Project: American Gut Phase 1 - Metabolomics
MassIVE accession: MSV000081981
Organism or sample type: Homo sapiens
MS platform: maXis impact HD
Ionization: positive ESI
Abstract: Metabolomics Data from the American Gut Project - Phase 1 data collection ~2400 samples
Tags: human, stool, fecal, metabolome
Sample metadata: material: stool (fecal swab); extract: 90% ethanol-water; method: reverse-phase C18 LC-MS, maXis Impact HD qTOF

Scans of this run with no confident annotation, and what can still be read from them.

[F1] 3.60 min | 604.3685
87.0427 14
89.0596 51 C4H9O2+
117.0934 11
123.0828 8
124.0817 11
131.0698 9 C6H11O3+
133.0859 100 C6H13O3+
155.1018 38
175.0930 8
177.1118 61 C8H17O4+
199.1260 29
219.1238 12 C10H19O5+
221.1397 70 C10H21O5+
243.1536 26
265.1650 10 C12H25O6+
283.1873 8
309.1877 11
327.2032 9
441.2787 13
593.8480 12
601.8636 21
602.3659 8
Annotation?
Tentative composition C30H54NO11+. This scan alone may not settle the call. Estimated probability 0.85.

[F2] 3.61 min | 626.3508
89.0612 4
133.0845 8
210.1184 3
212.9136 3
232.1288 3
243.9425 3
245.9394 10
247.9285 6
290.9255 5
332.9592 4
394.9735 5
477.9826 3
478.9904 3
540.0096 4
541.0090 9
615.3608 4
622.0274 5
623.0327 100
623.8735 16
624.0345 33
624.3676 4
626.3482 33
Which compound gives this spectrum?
Tentative composition C30H53NNaO11+. Another ion of the same compound would help confirm this. Some main peaks are unassigned, so the spectrum may be mixed.

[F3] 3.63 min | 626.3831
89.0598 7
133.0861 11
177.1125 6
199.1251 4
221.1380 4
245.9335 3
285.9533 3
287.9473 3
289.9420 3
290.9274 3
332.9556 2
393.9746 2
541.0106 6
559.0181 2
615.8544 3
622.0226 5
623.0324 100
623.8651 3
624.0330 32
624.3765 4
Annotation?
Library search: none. Formula: undetermined. Small ions: 133.0861 C6H13O3+, 89.0598 C4H9O2+.

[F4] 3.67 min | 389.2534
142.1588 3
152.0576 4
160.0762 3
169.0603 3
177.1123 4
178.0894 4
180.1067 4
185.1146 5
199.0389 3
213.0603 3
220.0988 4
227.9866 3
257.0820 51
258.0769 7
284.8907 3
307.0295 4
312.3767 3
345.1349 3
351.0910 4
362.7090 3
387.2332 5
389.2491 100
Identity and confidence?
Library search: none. Formula: undetermined. Small ions: 169.0603 C7H9N2O3+, 142.1588 C9H20N+.

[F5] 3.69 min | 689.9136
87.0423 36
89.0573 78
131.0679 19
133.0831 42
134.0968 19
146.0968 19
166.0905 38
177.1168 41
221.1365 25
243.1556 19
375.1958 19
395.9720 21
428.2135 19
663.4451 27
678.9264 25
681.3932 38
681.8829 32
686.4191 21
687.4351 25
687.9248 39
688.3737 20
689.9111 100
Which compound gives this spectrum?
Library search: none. Formula: undetermined. Small ions: 146.0968 C10H12N+, 134.0968 C9H12N+.

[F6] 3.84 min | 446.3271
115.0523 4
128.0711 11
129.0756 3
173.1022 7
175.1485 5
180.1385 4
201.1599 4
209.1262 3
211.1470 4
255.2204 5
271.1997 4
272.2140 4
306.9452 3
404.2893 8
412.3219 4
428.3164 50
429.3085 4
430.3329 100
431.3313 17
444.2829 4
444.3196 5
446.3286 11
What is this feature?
Ion formula C27H44NO4+; adduct and structure open.

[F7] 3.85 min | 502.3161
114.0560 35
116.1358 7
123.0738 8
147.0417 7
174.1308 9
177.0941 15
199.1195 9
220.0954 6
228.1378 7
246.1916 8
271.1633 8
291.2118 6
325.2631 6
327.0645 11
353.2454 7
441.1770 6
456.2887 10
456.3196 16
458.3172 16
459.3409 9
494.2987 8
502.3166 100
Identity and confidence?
Tentative composition C29H44NO6+. This scan alone may not settle the call.

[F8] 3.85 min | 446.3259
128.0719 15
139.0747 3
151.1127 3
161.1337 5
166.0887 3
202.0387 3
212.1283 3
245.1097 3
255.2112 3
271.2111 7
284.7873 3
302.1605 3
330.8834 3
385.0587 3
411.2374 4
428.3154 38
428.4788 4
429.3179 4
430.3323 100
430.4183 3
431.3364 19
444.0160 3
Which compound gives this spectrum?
Ion formula C27H44NO4+; adduct and structure open. This scan alone may not settle the call.

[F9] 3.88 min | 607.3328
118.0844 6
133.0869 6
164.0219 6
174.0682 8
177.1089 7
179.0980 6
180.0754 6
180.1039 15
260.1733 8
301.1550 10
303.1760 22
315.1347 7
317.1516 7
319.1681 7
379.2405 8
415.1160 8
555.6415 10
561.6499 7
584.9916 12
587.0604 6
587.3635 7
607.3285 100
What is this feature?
Tentative composition C29H51O13+. This scan alone may not settle the call.

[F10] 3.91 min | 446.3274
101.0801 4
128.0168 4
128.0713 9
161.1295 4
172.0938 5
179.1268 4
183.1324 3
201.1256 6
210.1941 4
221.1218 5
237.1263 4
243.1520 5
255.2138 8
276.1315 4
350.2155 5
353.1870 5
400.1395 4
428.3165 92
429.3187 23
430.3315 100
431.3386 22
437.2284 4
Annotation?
Ion formula C27H44NO4+; adduct and structure open. This scan alone may not settle the call.

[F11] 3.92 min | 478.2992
126.0712 2
191.1754 2
203.1419 2
210.1133 2
289.2034 2
307.0992 2
331.1823 2
332.9478 2
360.1874 2
365.2459 3 C25H33O2+
374.2936 2
380.3326 61 C27H42N+
381.3365 15
382.3418 3
398.3409 14 C27H44NO+
399.3475 7
400.3622 3
456.1402 3
457.3870 2
475.8056 2
476.3905 2
478.2975 100 C27H44NO4S+ (precursor)
Which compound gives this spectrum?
Tentative composition C27H44NO4S+. Class: Steroids and steroid derivatives. Estimated probability 0.63.

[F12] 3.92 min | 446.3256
87.0426 4
89.0184 4
111.0704 4
123.1182 4
128.0735 8
146.0927 5
149.1269 3
155.1033 4
167.0374 4
223.0634 4
273.2232 7
328.6727 5
366.2270 5
398.7544 4
412.3175 5
428.3178 100 C27H42NO3+
429.3209 21
430.3307 29
431.3289 4
431.9296 3
444.3008 3
446.3274 17 C27H44NO4+ (precursor)
What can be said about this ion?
Ion formula C27H44NO4+; adduct and structure open. This scan alone may not settle the call. Estimated probability 0.96.

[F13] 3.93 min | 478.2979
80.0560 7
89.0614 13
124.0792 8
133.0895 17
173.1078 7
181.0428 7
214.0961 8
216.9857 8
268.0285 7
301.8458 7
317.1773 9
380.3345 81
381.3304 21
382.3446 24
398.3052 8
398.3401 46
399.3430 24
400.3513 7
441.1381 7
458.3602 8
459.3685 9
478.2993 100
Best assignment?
Tentative composition C27H44NO4S+. This scan alone may not settle the call.

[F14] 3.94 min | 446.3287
128.0700 17 C6H10NO2+
149.1328 4 C11H17+
161.1320 15 C12H17+
164.1129 6
184.1214 5
233.0011 5
236.0393 4
271.2100 11
272.1703 4
313.1207 5
333.7212 4
348.0607 5
394.2138 4
410.2253 4
428.2449 5
428.3168 100 C27H42NO3+
429.3192 27
430.2937 9 C26H40NO4+
430.3378 12
431.3396 12
439.2580 4
446.3277 12 C27H44NO4+ (precursor)
Which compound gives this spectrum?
Ion formula C27H44NO4+; adduct and structure open. This scan alone may not settle the call. Estimated probability 0.91.

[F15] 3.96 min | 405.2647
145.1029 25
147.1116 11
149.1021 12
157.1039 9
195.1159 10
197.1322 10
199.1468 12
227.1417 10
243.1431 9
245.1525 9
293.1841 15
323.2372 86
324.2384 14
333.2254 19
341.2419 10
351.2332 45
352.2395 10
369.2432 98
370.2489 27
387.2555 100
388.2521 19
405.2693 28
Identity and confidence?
Ion formula C24H37O5+; adduct and structure open. This scan alone may not settle the call.
